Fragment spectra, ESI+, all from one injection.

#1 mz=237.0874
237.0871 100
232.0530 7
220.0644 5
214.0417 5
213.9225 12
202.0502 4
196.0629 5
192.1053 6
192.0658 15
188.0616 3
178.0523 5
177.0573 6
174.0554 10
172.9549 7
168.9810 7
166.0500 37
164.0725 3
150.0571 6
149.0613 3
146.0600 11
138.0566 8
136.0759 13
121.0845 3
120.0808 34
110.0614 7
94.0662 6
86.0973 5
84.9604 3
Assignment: Tentatively Formylkynurenine, NC(CC(=O)c1ccccc1NC=O)C(=O)O or a related isomer (C11H12N2O4, [M+H]+). This scan alone may not settle the call. RT 0.6 min.
Candidates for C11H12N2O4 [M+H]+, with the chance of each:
- Formylkynurenine, NC(CC(=O)c1ccccc1NC=O)C(=O)O: 0.30
- something else: 0.70
Peaks:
- 94.0662 C6H8N+ loss of C5H5NO4
- 120.0808 C8H10N+ loss of C3H3NO4
- 136.0759 C8H10NO+ loss of C3H3NO3
- 146.0600 C9H8NO+ loss of C2H5NO3
- 166.0500 C8H8NO3+ loss of C3H5NO
- 174.0554 C10H8NO2+ loss of CH5NO2
- 192.0658 C10H10NO3+ loss of CH3NO
- 202.0502 C11H8NO3+ loss of H2O + NH3
- 237.0871 C11H13N2O4+ precursor

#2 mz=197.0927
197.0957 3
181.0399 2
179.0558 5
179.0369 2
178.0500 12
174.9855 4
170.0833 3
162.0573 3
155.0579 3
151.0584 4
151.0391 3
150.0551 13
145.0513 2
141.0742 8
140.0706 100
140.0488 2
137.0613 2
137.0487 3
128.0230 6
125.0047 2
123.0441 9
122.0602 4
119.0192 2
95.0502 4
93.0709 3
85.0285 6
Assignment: Ion formula C9H13N2O3+; adduct and structure open. This scan alone may not settle the call. RT 0.5 min.
Peaks:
- 85.0285 C4H5O2+ loss of C5H8N2O
- 123.0441 C7H7O2+ loss of C2H6N2O
- 140.0706 C7H10NO2+ loss of C2H3NO
- 150.0551 C8H8NO2+ loss of CH5NO

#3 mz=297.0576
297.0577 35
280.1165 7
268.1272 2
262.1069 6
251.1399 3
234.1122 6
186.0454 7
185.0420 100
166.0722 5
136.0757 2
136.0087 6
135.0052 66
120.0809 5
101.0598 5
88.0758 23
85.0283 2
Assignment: C11H14NaO8+; most likely C11H14O8 as [M+Na]+. No structure assigned. This scan alone may not settle the call. RT 0.5 min.
Candidates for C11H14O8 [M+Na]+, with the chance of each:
- Erigeroside, O=c1ccocc1OC1OC(CO)C(O)C(O)C1O: 0.12
- O=C(OC1OC(CO)C(O)C(O)C1O)c1ccco1 (in silico): 0.05
- something else: 0.83
Peaks:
- 101.0598 C5H9O2+ loss of C6H5NaO6
- 135.0052 C5H4NaO3+ loss of C6H10O5
- 185.0420 C6H10NaO5+ loss of C5H4O3
- 297.0577 C11H14NaO8+ precursor

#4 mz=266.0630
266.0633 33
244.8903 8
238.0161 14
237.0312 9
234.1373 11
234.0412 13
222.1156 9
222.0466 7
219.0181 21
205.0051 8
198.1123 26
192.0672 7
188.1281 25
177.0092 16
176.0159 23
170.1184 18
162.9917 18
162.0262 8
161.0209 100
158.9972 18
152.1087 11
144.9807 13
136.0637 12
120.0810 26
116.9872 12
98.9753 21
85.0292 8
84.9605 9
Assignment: Ion formula probably C10H13NNaO6+. Another ion of the same compound would help confirm this. Some main peaks are unassigned, so the spectrum may be mixed. RT 0.6 min.

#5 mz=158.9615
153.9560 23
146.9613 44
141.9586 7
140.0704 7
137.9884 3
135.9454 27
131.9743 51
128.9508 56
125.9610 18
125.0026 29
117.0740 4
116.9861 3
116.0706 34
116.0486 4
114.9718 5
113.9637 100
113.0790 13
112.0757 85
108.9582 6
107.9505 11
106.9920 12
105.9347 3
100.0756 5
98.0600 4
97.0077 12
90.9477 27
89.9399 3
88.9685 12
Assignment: Likely inorganic or metal-containing ion. RT 0.6 min.

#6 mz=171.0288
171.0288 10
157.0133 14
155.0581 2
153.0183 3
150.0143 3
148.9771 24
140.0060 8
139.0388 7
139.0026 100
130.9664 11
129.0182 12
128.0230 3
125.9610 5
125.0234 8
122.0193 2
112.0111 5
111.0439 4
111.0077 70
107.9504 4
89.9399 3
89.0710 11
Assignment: C7H7O5+; most likely C7H6O5 as [M+H]+. No structure assigned. RT 0.5 min.
Candidates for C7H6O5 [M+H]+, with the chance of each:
- methyl 2-(2,5-dioxofuran-3-yl)acetate, COC(=O)CC1=CC(=O)OC1=O: 0.35
- something else: 0.65
Peaks:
- 111.0077 C5H3O3+ loss of C2H4O2
- 125.0234 C6H5O3+ loss of CH2O2
- 129.0182 C5H5O4+ loss of C2H2O
- 157.0133 C6H5O5+ loss of CH2
- 171.0288 C7H7O5+ precursor

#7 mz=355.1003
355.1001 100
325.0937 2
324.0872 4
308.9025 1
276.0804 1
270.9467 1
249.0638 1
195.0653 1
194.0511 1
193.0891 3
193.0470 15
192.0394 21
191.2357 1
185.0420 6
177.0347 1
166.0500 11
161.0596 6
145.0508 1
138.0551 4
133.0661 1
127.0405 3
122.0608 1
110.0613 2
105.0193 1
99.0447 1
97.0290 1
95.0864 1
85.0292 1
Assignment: Tentatively Leonuriside A, COc1cc(O)cc(OC)c1OC1OC(CO)C(O)C(O)C1O or a related isomer (C14H20O9, [M+Na]+). Likely class: Organooxygen compounds. RT 0.6 min.
Candidates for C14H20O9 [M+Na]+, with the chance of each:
- Leonuriside A, COc1cc(O)cc(OC)c1OC1OC(CO)C(O)C(O)C1O: 0.18
- Koaburaside, COc1cc(OC2OC(CO)C(O)C(O)C2O)cc(OC)c1O: 0.08
- something else: 0.74
Peaks:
- 85.0292 C4H5O2+
- 161.0596 C10H9O2+ loss of C4H11NaO7
- 185.0420 C6H10NaO5+ loss of C8H10O4
- 192.0394 C8H9NaO4+•
- 193.0470 C8H10NaO4+ loss of C6H10O5
- 355.1001 C14H20NaO9+ precursor

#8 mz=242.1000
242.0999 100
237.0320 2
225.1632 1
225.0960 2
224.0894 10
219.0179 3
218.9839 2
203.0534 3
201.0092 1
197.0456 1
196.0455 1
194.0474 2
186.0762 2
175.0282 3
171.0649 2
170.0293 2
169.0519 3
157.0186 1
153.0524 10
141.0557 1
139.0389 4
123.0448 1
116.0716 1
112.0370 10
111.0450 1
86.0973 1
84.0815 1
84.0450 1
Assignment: [M+Na]+ of C9H17NO5; best candidate, uncertain: pantothenic acid, CC(C)(CO)C(O)C(=O)NCCC(=O)O. Likely class: Organooxygen compounds. RT 0.6 min.
Candidates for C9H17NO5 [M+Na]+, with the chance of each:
- pantothenic acid, CC(C)(CO)C(O)C(=O)NCCC(=O)O: 0.58
- something else: 0.42
Peaks:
- 84.0450 C4H6NO+ loss of C5H11NaO4
- 84.0815 C5H10N+ loss of C4H7NaO5
- 86.0973 C5H12N+ loss of C4H5NaO5
- 111.0450 C6H7O2+ loss of C3H10NNaO3
- 112.0370 C3H7NNaO2+ loss of C6H10O3
- 116.0716 C5H10NO2+ loss of C4H7NaO3
- 123.0448 C7H7O2+ loss of C2H10NNaO3
- 139.0389 C7H7O3+ loss of C2H10NNaO2
- 141.0557 C7H9O3+ loss of C2H8NNaO2
- 153.0524 C6H10NaO3+ loss of C3H7NO2
- 171.0649 C8H11O4+ loss of CH6NNaO
- 186.0762 C8H12NO4+ loss of CH5NaO
- 224.0894 C9H15NNaO4+ loss of H2O
- 242.0999 C9H17NNaO5+ precursor

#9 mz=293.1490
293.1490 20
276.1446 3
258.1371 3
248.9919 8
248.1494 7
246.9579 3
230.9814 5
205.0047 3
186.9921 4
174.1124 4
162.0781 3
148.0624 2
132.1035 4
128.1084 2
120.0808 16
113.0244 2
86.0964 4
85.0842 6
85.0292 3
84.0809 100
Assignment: Ion formula probably C15H21N2O4+. This scan alone may not settle the call. RT 0.6 min.
Peaks:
- 84.0809 C5H10N+
- 86.0964 C5H12N+
- 120.0808 C8H10N+ loss of C7H11NO4
- 293.1490 C15H21N2O4+ precursor

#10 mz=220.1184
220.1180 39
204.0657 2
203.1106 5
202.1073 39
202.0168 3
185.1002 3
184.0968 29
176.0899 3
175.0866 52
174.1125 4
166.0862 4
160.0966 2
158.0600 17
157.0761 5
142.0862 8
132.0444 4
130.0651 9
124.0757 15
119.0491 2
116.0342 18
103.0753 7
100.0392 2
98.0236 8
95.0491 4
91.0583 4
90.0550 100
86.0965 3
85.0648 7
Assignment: Likely pantothenic acid, CC(C)(CO)C(O)C(=O)NCCC(=O)O (C9H17NO5, [M+H]+). RT 0.6 min.
Candidates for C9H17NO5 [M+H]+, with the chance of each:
- pantothenic acid, CC(C)(CO)C(O)C(=O)NCCC(=O)O: 0.88
- something else: 0.12
Peaks:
- 85.0648 C5H9O+ loss of C4H9NO4
- 90.0550 C3H8NO2+ loss of C6H10O3
- 98.0236 C4H4NO2+ loss of C5H14O3
- 103.0753 C5H11O2+ loss of C4H7NO3
- 116.0342 C4H6NO3+ loss of C5H12O2
- 124.0757 C7H10NO+ loss of C2H8O4
- 130.0651 C9H8N+ loss of H10O5
- 142.0862 C7H12NO2+ loss of C2H6O3
- 184.0968 C9H14NO3+ loss of 2 H2O
- 202.1073 C9H16NO4+ loss of H2O
- 220.1180 C9H18NO5+ precursor

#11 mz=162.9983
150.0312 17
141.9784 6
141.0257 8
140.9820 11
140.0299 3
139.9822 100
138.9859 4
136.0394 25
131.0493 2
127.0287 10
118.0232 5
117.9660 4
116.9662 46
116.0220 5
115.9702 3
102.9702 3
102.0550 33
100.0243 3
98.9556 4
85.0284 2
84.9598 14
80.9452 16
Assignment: Likely inorganic or metal-containing ion. RT 0.6 min.

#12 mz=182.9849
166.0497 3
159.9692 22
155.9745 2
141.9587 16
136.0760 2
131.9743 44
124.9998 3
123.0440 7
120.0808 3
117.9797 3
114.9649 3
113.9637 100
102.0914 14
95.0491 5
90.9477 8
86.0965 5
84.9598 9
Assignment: Likely inorganic or metal-containing ion. RT 0.6 min.

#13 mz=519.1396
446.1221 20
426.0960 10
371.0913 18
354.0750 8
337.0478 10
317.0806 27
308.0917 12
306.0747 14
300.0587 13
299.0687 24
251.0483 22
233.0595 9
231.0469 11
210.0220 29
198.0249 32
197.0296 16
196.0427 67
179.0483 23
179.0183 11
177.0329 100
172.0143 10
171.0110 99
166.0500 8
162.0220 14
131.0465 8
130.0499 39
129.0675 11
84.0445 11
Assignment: C19H27N4O11S+; most likely C19H26N4O11S as [M+H]+. No structure assigned. RT 0.6 min.
Peaks:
- 84.0445 C4H6NO+
- 130.0499 C5H8NO3+
- 162.0220 C5H8NO3S+
- 166.0500 C8H8NO3+
- 171.0110 C7H7O3S+
- 179.0183 C5H7O7+
- 196.0427 C9H10NO2S+
- 197.0296 C5H9O8+
- 198.0249 C4H8NO8+
- 210.0220 C9H8NO3S+
- 299.0687 C12H15N2O5S+
- 300.0587 C11H12N2O8+•
- 317.0806 C12H17N2O6S+
- 337.0478 C14H13N2O6S+ loss of C5H14N2O5
- 354.0750 C14H16N3O6S+ loss of C5H11NO5
- 371.0913 C15H19N2O7S+ loss of C4H8N2O4
- 426.0960 C17H20N3O8S+ loss of C2H7NO3
- 446.1221 C17H24N3O9S+ loss of C2H3NO2

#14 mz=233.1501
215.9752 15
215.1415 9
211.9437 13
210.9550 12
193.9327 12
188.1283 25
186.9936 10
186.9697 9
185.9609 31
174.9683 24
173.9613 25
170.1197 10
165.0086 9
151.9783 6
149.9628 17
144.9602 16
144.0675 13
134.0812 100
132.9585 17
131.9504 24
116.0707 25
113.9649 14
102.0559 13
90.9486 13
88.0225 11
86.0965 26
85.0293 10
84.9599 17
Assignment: C10H21N2O4+; most likely C10H20N2O4 as [M+H]+. No structure assigned. Some main peaks are unassigned, so the spectrum may be mixed. RT 0.5 min.

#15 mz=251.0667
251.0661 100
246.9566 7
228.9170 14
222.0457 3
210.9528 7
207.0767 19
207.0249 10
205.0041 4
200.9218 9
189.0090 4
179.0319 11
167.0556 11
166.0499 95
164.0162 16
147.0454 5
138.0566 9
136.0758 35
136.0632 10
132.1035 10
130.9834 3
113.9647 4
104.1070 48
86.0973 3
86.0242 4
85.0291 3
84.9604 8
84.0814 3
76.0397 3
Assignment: Losses from the precursor: CO2 to 207.0767. Small ions: 136.0758 C8H10NO+. RT 0.6 min.

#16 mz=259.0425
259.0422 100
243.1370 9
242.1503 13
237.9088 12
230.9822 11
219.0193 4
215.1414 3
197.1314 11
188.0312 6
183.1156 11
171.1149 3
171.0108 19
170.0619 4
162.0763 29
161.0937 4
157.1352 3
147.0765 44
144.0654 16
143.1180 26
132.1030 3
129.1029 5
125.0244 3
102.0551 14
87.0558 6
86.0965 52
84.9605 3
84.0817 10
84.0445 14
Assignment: Small ions: 84.0445 C4H6NO+. RT 0.6 min.

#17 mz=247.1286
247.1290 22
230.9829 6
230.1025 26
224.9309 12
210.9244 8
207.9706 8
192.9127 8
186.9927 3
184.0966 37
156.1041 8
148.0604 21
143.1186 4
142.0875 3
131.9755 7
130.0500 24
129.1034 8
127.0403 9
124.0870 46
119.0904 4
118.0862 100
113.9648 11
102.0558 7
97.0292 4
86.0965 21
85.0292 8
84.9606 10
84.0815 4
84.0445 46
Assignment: C10H19N2O5+; most likely C10H18N2O5 as [M+H]+. No structure assigned. This scan alone may not settle the call. RT 0.5 min.
Candidates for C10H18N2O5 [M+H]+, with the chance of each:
- gamma-glutamylvaline, CC(C)C(NC(=O)CCC(N)C(=O)O)C(=O)O: 0.19
- 2-amino-5-[[(1S)-1-carboxybutyl]amino]-5-oxopentanoic acid, CCCC(NC(=O)CCC(N)C(=O)O)C(=O)O: 0.13
- something else: 0.68
Peaks:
- 84.0445 C4H6NO+ loss of C6H13NO4
- 85.0292 C4H5O2+ loss of C6H14N2O3
- 86.0965 C5H12N+ loss of C5H7NO5
- 102.0558 C4H8NO2+ loss of C6H11NO3
- 118.0862 C5H12NO2+ loss of C5H7NO3
- 130.0500 C5H8NO3+ loss of C5H11NO2
- 143.1186 C7H15N2O+ loss of C3H4O4
- 148.0604 C5H10NO4+ loss of C5H9NO
- 184.0966 C9H14NO3+ loss of CH5NO2
- 230.1025 C10H16NO5+ loss of NH3
- 247.1290 C10H19N2O5+ precursor

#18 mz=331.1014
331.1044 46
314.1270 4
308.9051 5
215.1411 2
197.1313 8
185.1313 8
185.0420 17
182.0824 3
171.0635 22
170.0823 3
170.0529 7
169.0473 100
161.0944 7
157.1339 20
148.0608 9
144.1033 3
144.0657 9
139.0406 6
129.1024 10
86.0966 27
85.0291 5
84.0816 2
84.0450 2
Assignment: Losses from the precursor: C6H10O5 to 169.0473. Small ions: 144.0657 C6H10NO3+, 129.1024 C6H13N2O+, 86.0966 C5H12N+. RT 0.6 min.

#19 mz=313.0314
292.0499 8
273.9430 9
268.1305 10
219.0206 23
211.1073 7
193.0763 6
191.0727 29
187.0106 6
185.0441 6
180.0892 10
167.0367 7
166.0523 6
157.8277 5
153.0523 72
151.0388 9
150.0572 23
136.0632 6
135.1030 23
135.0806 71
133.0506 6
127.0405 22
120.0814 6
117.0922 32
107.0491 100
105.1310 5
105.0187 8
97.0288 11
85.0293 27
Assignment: Small ions: 107.0491 C7H7O+, 105.0187 C3H5O4+, 97.0288 C5H5O2+, 85.0293 C4H5O2+. Candidate ion formulas, none certain: C12H13N2O4S2+ (52% of fragment height). RT 0.5 min.

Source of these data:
Organism: Zea mays with Bacillus subtilis
Acquired on: Q-Exactive
Preparation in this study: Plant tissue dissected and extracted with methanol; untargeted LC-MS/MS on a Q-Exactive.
Extract: methanol
Material: corn plant tissue
Treatment: Bacillus subtilis inoculation
Title: Corn-Bacillus Interaction V
Tags: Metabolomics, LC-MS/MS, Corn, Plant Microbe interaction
